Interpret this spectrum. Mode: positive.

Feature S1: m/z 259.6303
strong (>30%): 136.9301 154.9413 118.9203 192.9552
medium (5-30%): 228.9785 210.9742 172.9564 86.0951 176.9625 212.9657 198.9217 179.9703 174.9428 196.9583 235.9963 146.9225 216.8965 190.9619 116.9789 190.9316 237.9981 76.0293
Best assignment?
Reads as inorganic or metal-containing ion. Estimated probability 0.80. RT 513 s.

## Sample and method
Sample origin: Mus musculus
Instrument: Bruker impact HD (Q-TOF)
Preparation in this study: Tissue and biofluid extracts analysed by LC-MS/MS on a Bruker impact HD Q-TOF.
Run details: time: embryonic day 17.5
Study: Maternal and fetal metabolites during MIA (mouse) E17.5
Tags: Microbiome, pregnancy, fetomaternal
Accession: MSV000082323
